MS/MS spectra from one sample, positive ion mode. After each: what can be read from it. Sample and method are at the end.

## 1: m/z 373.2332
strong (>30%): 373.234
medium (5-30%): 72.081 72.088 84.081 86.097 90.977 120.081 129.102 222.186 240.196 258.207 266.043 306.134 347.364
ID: Fragments with one fitting formula: 129.102 C6H13N2O+, 120.081 C8H10N+, 86.097 C5H12N+, 84.081 C5H10N+, 72.081 C4H10N+. Often a marker: 120.081 (phenylalanine immonium), 86.097 (leucine or isoleucine immonium), 84.081 (lysine or pipecolate immonium); isomers are possible. Elutes at 2.2 min.

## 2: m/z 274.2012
strong (>30%): 274.201 [C14H28NO4+ precursor]
medium (5-30%): 194.191 [C13H24N+ loss of CH4O4] 196.170 [C12H22NO+ loss of C2H6O3] 256.191 [C14H26NO3+ loss of H2O]
weak (<5%): 76.941 90.977 101.060 [C5H9O2+] 142.086 [C7H12NO2+] 214.180 [C12H24NO2+ loss of C2H4O2] 232.924 238.180 [C14H24NO2+ loss of 2 H2O] 241.727 256.118 257.194
ID: Ion C14H28NO4+, likely [M+H]+ of C14H27NO4; structure open. Estimated probability 0.88. Elutes at 1.1 min.

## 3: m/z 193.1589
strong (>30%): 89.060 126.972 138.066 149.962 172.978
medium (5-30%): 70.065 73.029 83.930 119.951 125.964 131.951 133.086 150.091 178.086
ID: Unassigned. Elutes at 2.0 min.

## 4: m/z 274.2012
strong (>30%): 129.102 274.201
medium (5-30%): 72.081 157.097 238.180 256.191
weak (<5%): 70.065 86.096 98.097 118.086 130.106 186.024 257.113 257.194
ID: Ion formula probably C14H28NO4+. Elutes at 0.7 min.

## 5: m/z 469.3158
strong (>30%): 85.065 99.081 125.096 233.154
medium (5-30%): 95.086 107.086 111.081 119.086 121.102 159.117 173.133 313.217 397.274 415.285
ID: Mass differences fit 3 H2O to 415.285. Fragments with one fitting formula: 173.133 C13H17+, 159.117 C12H15+, 125.096 C8H13O+, 121.102 C9H13+, 119.086 C9H11+, 111.081 C7H11O+, 107.086 C8H11+, 99.081 C6H11O+, 95.086 C7H11+, 85.065 C5H9O+. Elutes at 3.4 min.

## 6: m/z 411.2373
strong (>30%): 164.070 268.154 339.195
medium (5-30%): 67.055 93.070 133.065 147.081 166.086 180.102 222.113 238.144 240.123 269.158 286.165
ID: Ion formula probably C22H35O7+. This scan alone may not settle the call. Elutes at 3.8 min.

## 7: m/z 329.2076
strong (>30%): 70.065 [C4H8N+] 170.118 [C9H16NO2+] 229.155 [C11H21N2O3+] 329.207 [C16H29N2O5+ precursor]
medium (5-30%): 71.069 72.081 [C4H10N+] 86.097 [C5H12N+] 101.060 [C5H9O2+] 120.081 [C8H10N+] 169.134 [C9H17N2O+] 171.121 185.165 [C10H21N2O+] 215.139 [C10H19N2O3+] 311.197 [C16H27N2O4+ loss of H2O]
ID: Ion C16H29N2O5+, likely [M+H]+ of C16H28N2O5; structure open. Class: Carboxylic acids and derivatives. Estimated probability 0.88. Elutes at 2.3 min.

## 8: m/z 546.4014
strong (>30%): 71.086 [C5H11+] 89.060 133.086
medium (5-30%): 57.070 [C4H9+] 85.101 [C6H13+] 87.044 [C4H7O2+] 121.065 [C8H9O+] 147.081 [C10H11O+] 165.091 [C10H13O2+] 177.112 247.206 [C17H27O+] 291.232 [C19H31O2+] 335.258 403.233 [C20H35O8+]
ID: Tentatively CCCCCCCCCc1ccc(OCCOCCOCCOCCOCCOCCOCCO)cc1 or a related isomer (C29H52O8, [M+NH4]+). Class: Benzene and substituted derivatives. Estimated probability 0.52. Elutes at 5.8 min.
Ranked candidates for C29H52O8 [M+NH4]+: CCCCCCCCCc1ccc(OCCOCCOCCOCCOCCOCCOCCO)cc1 22%; CCCCCCC(C)(C)c1ccc(OCCOCCOCCOCCOCCOCCOCCO)cc1 18%; none of these 60%

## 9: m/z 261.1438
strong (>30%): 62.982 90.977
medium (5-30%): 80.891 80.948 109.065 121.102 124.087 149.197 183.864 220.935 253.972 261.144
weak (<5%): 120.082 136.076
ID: Reads as inorganic or metal-containing ion. Estimated probability 0.80. Elutes at 4.6 min.

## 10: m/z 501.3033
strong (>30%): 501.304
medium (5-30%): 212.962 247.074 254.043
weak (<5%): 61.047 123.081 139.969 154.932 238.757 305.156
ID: Ion formula probably C24H46NaO9+. This ion alone may not settle the call. Elutes at 5.5 min.

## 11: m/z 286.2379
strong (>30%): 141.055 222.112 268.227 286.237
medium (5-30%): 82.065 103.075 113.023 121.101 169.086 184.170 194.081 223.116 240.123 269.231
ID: Ion formula probably C16H32NO3+. This scan alone may not settle the call. Elutes at 3.2 min.

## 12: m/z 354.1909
strong (>30%): 121.065 [C8H9O+]
medium (5-30%): 86.097 [C5H12N+] 99.988 116.951 122.069 127.040 [C6H7O3+] 137.061 [C8H9O2+] 138.092 [C8H12NO+] 164.071 [C9H10NO2+] 248.128 [C14H18NO3+] 262.144 [C15H20NO3+ loss of C3H8O3] 276.296 336.180 351.807
ID: Ion C18H28NO6+, likely [M+H]+ of C18H27NO6; structure open. Class: Phenols. Estimated probability 0.87. Elutes at 2.3 min.

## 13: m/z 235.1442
strong (>30%): 235.144 [C13H19N2O2+ precursor]
medium (5-30%): 86.096 [C5H12N+] 90.977 100.076 [C5H10NO+] 101.060 [C5H9O2+] 135.092 [C8H11N2+]
weak (<5%): 55.055 [C4H7+] 87.044 [C4H7O2+] 91.054 [C7H7+] 102.092 [C5H12NO+] 118.032 118.086 [C5H12NO2+] 126.128 [C8H16N+] 213.923
ID: Ion C13H19N2O2+, likely [M+H]+ of C13H18N2O2; structure open. Estimated probability 0.76. Elutes at 2.0 min.

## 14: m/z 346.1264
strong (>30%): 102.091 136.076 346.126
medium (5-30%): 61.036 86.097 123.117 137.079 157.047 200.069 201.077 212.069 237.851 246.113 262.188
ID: Mass differences fit C6H10O4 to 200.069. Fragments with one fitting formula: 136.076 C8H10NO+, 123.117 C9H15+, 102.091 C5H12NO+, 86.097 C5H12N+. Often a marker: 136.076 (tyrosine immonium); isomers are possible. Candidate ion formulas, none certain: C11H25NO9P+ 0.34; C16H21NNaO6+ 0.11. Elutes at 1.0 min.

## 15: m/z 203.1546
strong (>30%): 126.092 144.081 [C10H10N+ loss of C3H9N]
medium (5-30%): 60.081 [C3H10N+] 83.086 [C6H11+] 90.977 109.065 126.056 145.084 163.941 169.086 172.097 186.113
weak (<5%): 123.081 203.155 [C13H19N2+ precursor]
ID: Ion formula probably C13H19N2+. Estimated probability 0.53. Elutes at 1.9 min.

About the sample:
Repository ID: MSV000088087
